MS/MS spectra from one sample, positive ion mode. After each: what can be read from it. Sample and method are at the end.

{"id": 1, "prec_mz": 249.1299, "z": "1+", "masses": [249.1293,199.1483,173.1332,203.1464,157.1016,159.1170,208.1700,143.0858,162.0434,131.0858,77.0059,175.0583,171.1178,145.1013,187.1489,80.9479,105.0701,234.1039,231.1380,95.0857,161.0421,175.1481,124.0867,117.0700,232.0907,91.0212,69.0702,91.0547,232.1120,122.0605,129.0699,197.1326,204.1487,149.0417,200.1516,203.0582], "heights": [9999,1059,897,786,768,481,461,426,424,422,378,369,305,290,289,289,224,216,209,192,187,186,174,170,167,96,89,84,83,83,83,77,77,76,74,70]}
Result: Ion formula probably C13H22NaOS+. Another ion of the same compound would help confirm this. It comes off at 3.4 min.

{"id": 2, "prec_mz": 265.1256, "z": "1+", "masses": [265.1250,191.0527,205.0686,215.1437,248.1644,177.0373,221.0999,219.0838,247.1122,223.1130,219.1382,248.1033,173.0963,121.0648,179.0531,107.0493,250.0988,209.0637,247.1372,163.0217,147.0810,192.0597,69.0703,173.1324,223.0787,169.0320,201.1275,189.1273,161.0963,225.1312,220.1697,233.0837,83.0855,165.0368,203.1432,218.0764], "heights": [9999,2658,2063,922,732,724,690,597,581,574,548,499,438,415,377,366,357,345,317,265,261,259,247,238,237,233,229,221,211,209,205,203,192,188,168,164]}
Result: Ion formula probably C15H21O2S+. Estimated probability 0.55. It comes off at 3.1 min.
Peak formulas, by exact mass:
m/z 265.1250 precursor
m/z 223.0787 C12H15O2S+ (C3H6 lost)
m/z 221.0999 C13H17OS+ (C2H4O lost)
m/z 219.1382 C14H19O2+ (CH2S lost)
m/z 219.0838 C13H15OS+ (C2H6O lost)
m/z 215.1437 C15H19O+ (H2OS lost)
m/z 209.0637 C11H13O2S+ (C4H8 lost)
m/z 205.0686 C12H13OS+ (C3H8O lost)
m/z 203.1432 C14H19O+ (CH2OS lost)
m/z 201.1275 C14H17O+ (CH4OS lost)
m/z 191.0527 C11H11OS+ (C4H10O lost)
m/z 189.1273 C13H17O+ (C2H4OS lost)
m/z 179.0531 C10H11OS+ (C5H10O lost)
m/z 177.0373 C10H9OS+ (C5H12O lost)
m/z 173.1324 C13H17+ (C2H4O2S lost)
m/z 173.0963 C12H13O+ (C3H8OS lost)
m/z 169.0320 C8H9O2S+ (C7H12 lost)
m/z 165.0368 C9H9OS+
m/z 163.0217 C9H7OS+
m/z 161.0963 C11H13O+
m/z 147.0810 C10H11O+
m/z 121.0648 C8H9O+
m/z 107.0493 C7H7O+
m/z 83.0855 C6H11+
m/z 69.0703 C5H9+

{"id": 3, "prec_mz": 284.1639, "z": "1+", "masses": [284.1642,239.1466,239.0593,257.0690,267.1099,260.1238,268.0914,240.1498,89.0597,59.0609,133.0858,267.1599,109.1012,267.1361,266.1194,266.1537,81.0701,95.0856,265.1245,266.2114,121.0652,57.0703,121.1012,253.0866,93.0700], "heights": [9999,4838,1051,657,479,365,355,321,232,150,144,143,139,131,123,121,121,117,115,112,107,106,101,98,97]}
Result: Ion formula probably C18H22NO2+. A better scan would help confirm this. It comes off at 3.4 min.

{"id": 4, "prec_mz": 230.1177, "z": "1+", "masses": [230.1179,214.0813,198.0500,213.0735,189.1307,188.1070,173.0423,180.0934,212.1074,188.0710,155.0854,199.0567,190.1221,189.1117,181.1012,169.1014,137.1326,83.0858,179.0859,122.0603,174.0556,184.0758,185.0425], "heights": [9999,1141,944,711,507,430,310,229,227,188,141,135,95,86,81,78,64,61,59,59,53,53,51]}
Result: Ion formula probably C14H16NO2+. It comes off at 3.0 min.

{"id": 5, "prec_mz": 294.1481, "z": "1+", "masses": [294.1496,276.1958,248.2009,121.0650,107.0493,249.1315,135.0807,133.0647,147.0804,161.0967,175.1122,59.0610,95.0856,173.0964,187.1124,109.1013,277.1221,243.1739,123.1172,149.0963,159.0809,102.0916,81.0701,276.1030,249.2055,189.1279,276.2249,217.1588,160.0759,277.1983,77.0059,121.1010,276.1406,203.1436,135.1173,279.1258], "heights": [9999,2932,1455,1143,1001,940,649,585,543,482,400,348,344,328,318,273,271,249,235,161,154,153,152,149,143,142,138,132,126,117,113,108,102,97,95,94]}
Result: Fragments with one fitting formula: 135.0807 C9H11O+, 123.1172 C9H15+, 109.1013 C8H13+, 102.0916 C5H12NO+, 95.0856 C7H11+, 81.0701 C6H9+, 59.0610 C2H7N2+. It comes off at 3.3 min.

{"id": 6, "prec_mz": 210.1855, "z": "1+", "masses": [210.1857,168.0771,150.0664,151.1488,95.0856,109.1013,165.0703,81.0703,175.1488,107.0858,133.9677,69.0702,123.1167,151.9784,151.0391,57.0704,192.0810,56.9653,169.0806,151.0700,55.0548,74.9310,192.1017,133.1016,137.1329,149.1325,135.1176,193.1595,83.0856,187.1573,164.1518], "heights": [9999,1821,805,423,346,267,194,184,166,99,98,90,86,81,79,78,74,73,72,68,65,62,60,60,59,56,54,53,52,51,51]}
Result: Ion formula C13H24NO+; adduct and structure open. It comes off at 3.4 min.

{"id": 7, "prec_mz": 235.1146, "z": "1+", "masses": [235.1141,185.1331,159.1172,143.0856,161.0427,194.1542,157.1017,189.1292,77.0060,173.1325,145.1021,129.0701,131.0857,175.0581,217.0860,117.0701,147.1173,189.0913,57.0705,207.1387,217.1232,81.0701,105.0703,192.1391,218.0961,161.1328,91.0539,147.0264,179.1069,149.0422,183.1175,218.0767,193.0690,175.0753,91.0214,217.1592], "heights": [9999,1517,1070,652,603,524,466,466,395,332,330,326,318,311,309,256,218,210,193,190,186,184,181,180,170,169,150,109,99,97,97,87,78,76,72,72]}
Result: Ion formula C14H19OS+; adduct and structure open. A better scan would help confirm this. Estimated probability 0.92. It comes off at 3.1 min.
Peak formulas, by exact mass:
m/z 235.1141 precursor
m/z 193.0690 C11H13OS+ (C3H6 lost)
m/z 185.1331 C14H17+ (H2OS lost)
m/z 183.1175 C14H15+ (H4OS lost)
m/z 175.0581 C11H11S+ (C3H8O lost)
m/z 173.1325 C13H17+ (CH2OS lost)
m/z 161.1328 C12H17+ (C2H2OS lost)
m/z 161.0427 C10H9S+ (C4H10O lost)
m/z 159.1172 C12H15+ (C2H4OS lost)
m/z 157.1017 C12H13+ (C2H6OS lost)
m/z 149.0422 C9H9S+ (C5H10O lost)
m/z 147.1173 C11H15+ (C3H4OS lost)
m/z 147.0264 C9H7S+ (C5H12O lost)
m/z 145.1021 C11H13+ (C3H6OS lost)
m/z 143.0856 C11H11+ (C3H8OS lost)
m/z 131.0857 C10H11+
m/z 129.0701 C10H9+
m/z 117.0701 C9H9+
m/z 105.0703 C8H9+
m/z 91.0539 C7H7+
m/z 91.0214 C3H7OS+
m/z 81.0701 C6H9+
m/z 77.0060 C2H5OS+
m/z 57.0705 C4H9+

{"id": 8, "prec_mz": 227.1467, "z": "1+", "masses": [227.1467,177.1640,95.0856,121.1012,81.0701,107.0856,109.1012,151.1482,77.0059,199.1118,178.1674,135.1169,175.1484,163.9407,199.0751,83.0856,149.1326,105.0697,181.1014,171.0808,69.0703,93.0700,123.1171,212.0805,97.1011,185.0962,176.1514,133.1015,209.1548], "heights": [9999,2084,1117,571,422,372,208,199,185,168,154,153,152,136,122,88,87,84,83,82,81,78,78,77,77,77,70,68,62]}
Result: C13H23OS+; most likely C13H22OS as [M+H]+. No structure assigned. Estimated probability 0.84. It comes off at 3.2 min.
Peak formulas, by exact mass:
m/z 227.1467 precursor
m/z 177.1640 C13H21+ (H2OS lost)
m/z 175.1484 C13H19+ (H4OS lost)
m/z 151.1482 C11H19+ (C2H4OS lost)
m/z 149.1326 C11H17+ (C2H6OS lost)
m/z 135.1169 C10H15+ (C3H8OS lost)
m/z 121.1012 C9H13+
m/z 109.1012 C8H13+
m/z 107.0856 C8H11+
m/z 105.0697 C8H9+
m/z 95.0856 C7H11+
m/z 83.0856 C6H11+
m/z 81.0701 C6H9+
m/z 77.0059 C2H5OS+

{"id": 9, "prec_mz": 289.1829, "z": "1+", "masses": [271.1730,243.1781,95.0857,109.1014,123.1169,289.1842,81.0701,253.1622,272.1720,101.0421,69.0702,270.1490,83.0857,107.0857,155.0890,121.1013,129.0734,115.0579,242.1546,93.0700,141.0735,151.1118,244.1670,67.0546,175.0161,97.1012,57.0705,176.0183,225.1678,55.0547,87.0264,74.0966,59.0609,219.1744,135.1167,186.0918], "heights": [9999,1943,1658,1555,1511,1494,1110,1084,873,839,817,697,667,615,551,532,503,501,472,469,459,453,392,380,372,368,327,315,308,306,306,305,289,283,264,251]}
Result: Ion formula probably C15H29O3S+. Estimated probability 0.72. It comes off at 3.1 min.
Peak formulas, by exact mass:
m/z 289.1842 precursor
m/z 271.1730 C15H27O2S+ (H2O lost)
m/z 253.1622 C15H25OS+ (2 H2O lost)
m/z 243.1781 C14H27OS+ (CH2O2 lost)
m/z 155.0890 C9H15S+
m/z 151.1118 C10H15O+
m/z 141.0735 C8H13S+
m/z 129.0734 C7H13S+
m/z 123.1169 C9H15+
m/z 121.1013 C9H13+
m/z 115.0579 C6H11S+
m/z 109.1014 C8H13+
m/z 107.0857 C8H11+
m/z 101.0421 C5H9S+
m/z 95.0857 C7H11+
m/z 93.0700 C7H9+
m/z 83.0857 C6H11+
m/z 81.0701 C6H9+
m/z 69.0702 C5H9+

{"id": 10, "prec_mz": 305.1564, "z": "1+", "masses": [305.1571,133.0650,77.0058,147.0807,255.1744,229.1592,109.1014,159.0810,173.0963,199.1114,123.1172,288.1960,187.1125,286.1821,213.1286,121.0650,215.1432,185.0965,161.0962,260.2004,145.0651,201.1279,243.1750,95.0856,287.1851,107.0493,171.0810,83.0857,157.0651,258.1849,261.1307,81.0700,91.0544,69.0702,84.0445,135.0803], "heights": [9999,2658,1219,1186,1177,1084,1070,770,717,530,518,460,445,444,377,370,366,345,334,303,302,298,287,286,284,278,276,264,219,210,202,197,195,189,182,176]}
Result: Ion formula C12H26NaO7+; adduct and structure open. Another ion of the same compound would help confirm this. It comes off at 3.4 min.

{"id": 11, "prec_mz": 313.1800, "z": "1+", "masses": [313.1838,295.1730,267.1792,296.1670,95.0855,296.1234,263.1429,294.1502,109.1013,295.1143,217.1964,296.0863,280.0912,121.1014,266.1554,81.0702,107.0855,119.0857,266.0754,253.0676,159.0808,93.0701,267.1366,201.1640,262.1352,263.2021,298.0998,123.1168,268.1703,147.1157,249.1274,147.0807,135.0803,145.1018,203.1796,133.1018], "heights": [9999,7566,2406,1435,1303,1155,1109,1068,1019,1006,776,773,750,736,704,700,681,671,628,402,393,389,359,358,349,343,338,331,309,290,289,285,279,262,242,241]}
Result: Fragments with one fitting formula: 121.1014 C9H13+, 119.0857 C9H11+, 109.1013 C8H13+, 107.0855 C8H11+, 95.0855 C7H11+, 93.0701 C7H9+, 81.0702 C6H9+. It comes off at 3.2 min.

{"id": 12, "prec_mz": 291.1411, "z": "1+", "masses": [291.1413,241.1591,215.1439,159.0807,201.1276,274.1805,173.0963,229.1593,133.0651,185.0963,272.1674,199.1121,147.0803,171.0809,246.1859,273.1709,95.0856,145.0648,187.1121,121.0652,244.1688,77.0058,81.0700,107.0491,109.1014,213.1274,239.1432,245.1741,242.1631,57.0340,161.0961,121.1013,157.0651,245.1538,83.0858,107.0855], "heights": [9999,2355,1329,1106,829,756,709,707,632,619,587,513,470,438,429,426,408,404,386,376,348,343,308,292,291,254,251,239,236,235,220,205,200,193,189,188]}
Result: Fragments with one fitting formula: 121.1013 C9H13+, 121.0652 C8H9O+, 109.1014 C8H13+, 107.0855 C8H11+, 95.0856 C7H11+, 83.0858 C6H11+, 81.0700 C6H9+, 57.0340 C3H5O+. Formula candidates: C17H23O2S+, score 0.41. It comes off at 3.1 min.

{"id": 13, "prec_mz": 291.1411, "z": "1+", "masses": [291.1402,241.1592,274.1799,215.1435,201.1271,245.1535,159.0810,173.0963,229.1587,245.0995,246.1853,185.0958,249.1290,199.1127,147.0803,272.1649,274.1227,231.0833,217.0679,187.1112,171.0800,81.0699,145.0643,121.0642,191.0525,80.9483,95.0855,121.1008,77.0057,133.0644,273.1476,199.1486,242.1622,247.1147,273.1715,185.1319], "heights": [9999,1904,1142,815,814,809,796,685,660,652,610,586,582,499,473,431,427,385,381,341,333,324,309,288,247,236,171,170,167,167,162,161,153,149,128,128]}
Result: Precursor loses C2H6O to 245.0995. Fragments with one fitting formula: 121.1008 C9H13+, 95.0855 C7H11+, 81.0699 C6H9+. It comes off at 3.3 min.

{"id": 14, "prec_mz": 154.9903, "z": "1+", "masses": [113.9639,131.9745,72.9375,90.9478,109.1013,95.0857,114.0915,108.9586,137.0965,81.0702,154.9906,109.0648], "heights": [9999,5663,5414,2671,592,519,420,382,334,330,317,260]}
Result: Reads as inorganic or metal-containing ion. Estimated probability 0.80. It comes off at 3.0 min.

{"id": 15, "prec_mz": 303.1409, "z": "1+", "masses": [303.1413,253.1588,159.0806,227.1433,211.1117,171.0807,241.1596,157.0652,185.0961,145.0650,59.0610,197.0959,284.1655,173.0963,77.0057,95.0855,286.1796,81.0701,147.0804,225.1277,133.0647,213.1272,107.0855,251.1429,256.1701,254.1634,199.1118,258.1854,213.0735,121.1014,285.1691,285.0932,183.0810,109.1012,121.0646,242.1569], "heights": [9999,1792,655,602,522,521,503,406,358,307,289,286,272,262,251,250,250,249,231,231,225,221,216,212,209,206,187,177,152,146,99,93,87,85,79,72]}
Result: Likely calcium adduct ion: CaC12H27N2O2S+. Estimated probability 0.52. It comes off at 3.0 min.

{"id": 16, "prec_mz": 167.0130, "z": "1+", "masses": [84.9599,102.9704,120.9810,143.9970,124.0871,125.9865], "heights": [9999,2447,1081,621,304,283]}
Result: Reads as inorganic or metal-containing ion. Estimated probability 0.80. It comes off at 3.3 min.

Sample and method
Source given for the study: environmental samples
MS platform: Q Exactive
Preparation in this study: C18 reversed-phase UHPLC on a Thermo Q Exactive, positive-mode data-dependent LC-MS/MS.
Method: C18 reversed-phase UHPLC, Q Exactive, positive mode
Title: EMP 500 Metabolomics
Repository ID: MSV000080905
